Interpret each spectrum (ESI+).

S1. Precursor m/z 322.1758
++++ (over 60%): 120.0807, 129.1017 [C6H13N2O+]
+++ (25 to 60%): 166.0856 [C9H12NO2+]
++ (5 to 25%): 72.0818, 84.0811 [C5H10N+], 86.0966 [C5H12N+], 103.0543 [C8H7+], 110.0703 [C5H8N3+], 124.0756 [C7H10NO+], 130.1052, 131.0483 [C9H7O+], 156.0743, 157.0973 [C7H13N2O2+], 177.1037
+ (up to 5%): 70.0678, 84.0436 [C4H6NO+], 85.0305, 106.0647, 122.0638, 130.0644 [C9H8N+], 130.0917, 136.0714, 143.1178 [C7H15N2O+], 147.1107, 162.0556, 176.0868, 215.1297, 226.0963
Call: Tentatively Val-Gly-Phe, CC(C)C(N)C(=O)NCC(=O)NC(Cc1ccccc1)C(=O)O or a related isomer (C16H23N3O4, [M+H]+). Class: Polypeptides. Confidence 0.64. It comes off at 3.8 min.
Chance of each structure for C16H23N3O4 [M+H]+: Val-Gly-Phe, CC(C)C(N)C(=O)NCC(=O)NC(Cc1ccccc1)C(=O)O: 0.64; not listed: 0.36

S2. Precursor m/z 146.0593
++++ (over 60%): 128.0491 [C9H6N+ (loss of H2O)], 146.0593 [precursor]
+++ (25 to 60%): 129.0445
++ (5 to 25%): 86.0956, 91.0569, 106.0492, 118.0309, 121.0672
Call: Tentative composition C9H8NO+. Possibly formed in the source. Confidence 0.90. It comes off at 3.9 min.

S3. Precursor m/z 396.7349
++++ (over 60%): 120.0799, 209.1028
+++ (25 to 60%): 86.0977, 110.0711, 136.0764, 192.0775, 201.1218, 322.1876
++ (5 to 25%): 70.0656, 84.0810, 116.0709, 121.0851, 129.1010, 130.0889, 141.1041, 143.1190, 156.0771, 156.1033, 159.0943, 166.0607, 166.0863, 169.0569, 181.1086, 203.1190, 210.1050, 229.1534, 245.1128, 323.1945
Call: Fragments with one fitting formula: 116.0709 C5H10NO2+, 84.0810 C5H10N+, 70.0656 C4H8N+. No confident formula. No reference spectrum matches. It comes off at 4.1 min.

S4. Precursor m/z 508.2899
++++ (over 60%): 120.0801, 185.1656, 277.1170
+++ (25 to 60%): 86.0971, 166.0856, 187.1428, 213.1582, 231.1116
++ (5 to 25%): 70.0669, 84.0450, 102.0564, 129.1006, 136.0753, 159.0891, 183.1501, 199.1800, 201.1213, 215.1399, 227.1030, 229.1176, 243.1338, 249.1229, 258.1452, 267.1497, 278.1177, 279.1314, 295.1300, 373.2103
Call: Fragments with one fitting formula: 136.0753 C8H10NO+, 84.0450 C4H6NO+. Commonly read as 136.0753 (tyrosine immonium), though other structures fit. No confident formula. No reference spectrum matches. It comes off at 4.1 min.

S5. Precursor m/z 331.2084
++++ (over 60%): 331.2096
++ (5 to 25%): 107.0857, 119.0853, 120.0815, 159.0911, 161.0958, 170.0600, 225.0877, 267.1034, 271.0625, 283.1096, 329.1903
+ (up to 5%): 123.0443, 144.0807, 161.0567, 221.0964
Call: Fragments with one fitting formula: 123.0443 C7H7O2+, 119.0853 C9H11+, 107.0857 C8H11+. No confident formula. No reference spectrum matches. It comes off at 4.5 min.

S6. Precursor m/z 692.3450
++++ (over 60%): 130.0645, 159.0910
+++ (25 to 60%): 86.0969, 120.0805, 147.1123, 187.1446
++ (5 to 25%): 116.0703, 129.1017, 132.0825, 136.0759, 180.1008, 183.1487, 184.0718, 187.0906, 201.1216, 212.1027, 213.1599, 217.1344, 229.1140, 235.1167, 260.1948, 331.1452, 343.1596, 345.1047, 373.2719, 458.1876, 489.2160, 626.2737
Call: Fragments with one fitting formula: 159.0910 C10H11N2+, 147.1123 C6H15N2O2+, 136.0759 C8H10NO+, 130.0645 C9H8N+, 116.0703 C5H10NO2+, 86.0969 C5H12N+. Commonly read as 159.0910 (tryptophan immonium), 136.0759 (tyrosine immonium), 130.0645 (indole methylene), though other structures fit. No confident formula. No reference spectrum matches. It comes off at 4.6 min.

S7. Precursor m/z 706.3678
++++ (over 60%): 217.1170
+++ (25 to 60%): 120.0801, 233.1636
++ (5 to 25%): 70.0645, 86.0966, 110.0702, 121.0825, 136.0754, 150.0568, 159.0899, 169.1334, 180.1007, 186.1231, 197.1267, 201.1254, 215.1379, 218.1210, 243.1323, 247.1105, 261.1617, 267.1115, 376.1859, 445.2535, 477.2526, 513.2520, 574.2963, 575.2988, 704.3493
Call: Fragments with one fitting formula: 169.1334 C9H17N2O+, 136.0754 C8H10NO+, 110.0702 C5H8N3+, 86.0966 C5H12N+, 70.0645 C4H8N+. Commonly read as 86.0966 (leucine or isoleucine immonium), though other structures fit. No confident formula. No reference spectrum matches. It comes off at 4.6 min.

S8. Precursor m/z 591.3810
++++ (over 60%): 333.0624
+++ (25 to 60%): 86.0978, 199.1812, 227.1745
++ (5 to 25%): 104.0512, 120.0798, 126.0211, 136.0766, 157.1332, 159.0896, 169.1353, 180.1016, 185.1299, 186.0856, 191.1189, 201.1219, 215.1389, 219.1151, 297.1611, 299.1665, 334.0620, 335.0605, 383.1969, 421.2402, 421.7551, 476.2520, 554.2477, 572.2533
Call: Fragments with one fitting formula: 157.1332 C8H17N2O+. No confident formula. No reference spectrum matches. It comes off at 4.6 min.

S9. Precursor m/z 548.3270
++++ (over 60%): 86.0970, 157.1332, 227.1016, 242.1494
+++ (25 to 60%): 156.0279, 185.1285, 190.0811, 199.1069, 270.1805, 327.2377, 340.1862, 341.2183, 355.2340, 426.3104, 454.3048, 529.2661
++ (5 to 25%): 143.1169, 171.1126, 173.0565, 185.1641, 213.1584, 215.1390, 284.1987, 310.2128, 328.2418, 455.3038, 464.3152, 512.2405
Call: Fragments with one fitting formula: 157.1332 C8H17N2O+, 86.0970 C5H12N+. Commonly read as 86.0970 (leucine or isoleucine immonium), though other structures fit. No confident formula. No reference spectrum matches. It comes off at 4.7 min.

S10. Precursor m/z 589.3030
++++ (over 60%): 464.2186, 466.2337
+++ (25 to 60%): 465.2238 [C28H33O6+], 467.2355
++ (5 to 25%): 299.1375 [C17H19N2O3+], 348.2072, 392.1967 [C23H26N3O3+], 393.2016, 406.2153 [C29H28NO+], 421.2348, 589.3027 [precursor]
+ (up to 5%): 300.1424, 333.1840 [C23H25O2+], 343.1640, 346.1897 [C22H24N3O+], 349.2129, 355.2594, 405.2026, 407.2104, 413.2671, 422.2370, 447.2094, 448.2214, 462.1984, 466.1381, 468.2479, 511.3383, 527.1978
Call: C33H41N4O6+; most likely C33H40N4O6 as [M+H]+. No structure assigned. Class: Tetrapyrroles and derivatives. Confidence 0.85. It comes off at 5.3 min.
Chance of each structure for C33H40N4O6 [M+H]+: CC=C1C(=CC2=NC(=Cc3[nH]c(CC4NC(=O)C(CC)=C4C)c(C)c3CCC(=O)O)C(CCC(=O)O)=C2C)NC(=O)C1C (in silico): 0.13; not listed: 0.87

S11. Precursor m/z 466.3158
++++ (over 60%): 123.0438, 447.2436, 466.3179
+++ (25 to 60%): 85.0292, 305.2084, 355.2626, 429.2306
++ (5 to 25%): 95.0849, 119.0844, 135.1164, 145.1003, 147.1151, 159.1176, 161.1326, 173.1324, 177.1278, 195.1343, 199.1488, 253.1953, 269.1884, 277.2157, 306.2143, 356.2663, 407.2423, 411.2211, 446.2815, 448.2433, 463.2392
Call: Tentative composition C26H44NO6+. The call may need more than this one scan. It comes off at 5.6 min.

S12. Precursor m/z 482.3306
++++ (over 60%): 337.2527 [C24H33O+], 428.2974 [C27H42NOS+ (loss of 3 H2O)]
+++ (25 to 60%): 162.1121 [C7H16NO3+], 174.0929, 213.1637 [C16H21+], 319.2418 [C24H31+], 338.2538, 429.3018
++ (5 to 25%): 75.0267 [C3H7S+], 92.0518 [C3H10NS+], 145.1001 [C11H13+], 147.1170 [C11H15+], 157.1014 [C12H13+], 159.1154 [C12H15+], 161.1338, 175.1467 [C13H19+], 187.1497, 199.1476 [C15H19+], 201.1619 [C15H21+], 209.1309 [C16H17+], 225.1617 [C17H21+], 227.1421 [C16H19O+], 227.1780 [C17H23+], 241.1957, 243.1728 [C17H23O+], 293.2248, 380.2933 [C26H38NO+], 446.3145
Call: Tentatively CSCCNC(=O)CCC(C)C1CCC2C3C(O)CC4CC(O)CCC4(C)C3CC(O)C12C (C27H47NO4S, [M+H]+). Class: Steroids and steroid derivatives. Confidence 0.52. It comes off at 6.0 min.
Chance of each structure for C27H47NO4S [M+H]+: CSCCNC(=O)CCC(C)C1CCC2C3C(O)CC4CC(O)CCC4(C)C3CC(O)C12C: 0.52; CSCCNC(=O)CCC(C)C1CCC2C3C(O)C(O)C4CC(O)CCC4(C)C3CCC12C: 0.09; not listed: 0.39

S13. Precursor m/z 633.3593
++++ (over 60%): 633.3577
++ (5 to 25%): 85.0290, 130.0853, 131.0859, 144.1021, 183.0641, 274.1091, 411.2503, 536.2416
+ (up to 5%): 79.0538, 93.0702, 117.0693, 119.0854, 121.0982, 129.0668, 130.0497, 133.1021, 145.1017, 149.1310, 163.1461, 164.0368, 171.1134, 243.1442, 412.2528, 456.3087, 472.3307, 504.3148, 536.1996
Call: Losses from the precursor: C5H7NO3 to 504.3148. Fragments with one fitting formula: 149.1310 C11H17+, 144.1021 C7H14NO2+, 130.0497 C5H8NO3+, 119.0854 C9H11+, 117.0693 C9H9+, 93.0702 C7H9+, 85.0290 C4H5O2+, 79.0538 C6H7+. No confident formula. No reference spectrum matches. It comes off at 6.4 min.

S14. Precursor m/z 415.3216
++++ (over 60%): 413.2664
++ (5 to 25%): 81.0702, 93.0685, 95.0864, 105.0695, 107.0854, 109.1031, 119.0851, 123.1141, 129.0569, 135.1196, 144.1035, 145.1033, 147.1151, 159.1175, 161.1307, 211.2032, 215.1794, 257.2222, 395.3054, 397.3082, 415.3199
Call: Fragments with one fitting formula: 119.0851 C9H11+, 107.0854 C8H11+, 105.0695 C8H9+, 81.0702 C6H9+. No confident formula. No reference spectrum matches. It comes off at 6.5 min.

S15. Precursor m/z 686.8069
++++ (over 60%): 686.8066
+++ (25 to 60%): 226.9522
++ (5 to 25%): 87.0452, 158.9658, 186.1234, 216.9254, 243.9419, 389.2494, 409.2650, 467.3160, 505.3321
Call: Reads as inorganic or metal-containing ion. Confidence 0.80. It comes off at 12.1 min.

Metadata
Species: Mus musculus
Instrument: maXis
Study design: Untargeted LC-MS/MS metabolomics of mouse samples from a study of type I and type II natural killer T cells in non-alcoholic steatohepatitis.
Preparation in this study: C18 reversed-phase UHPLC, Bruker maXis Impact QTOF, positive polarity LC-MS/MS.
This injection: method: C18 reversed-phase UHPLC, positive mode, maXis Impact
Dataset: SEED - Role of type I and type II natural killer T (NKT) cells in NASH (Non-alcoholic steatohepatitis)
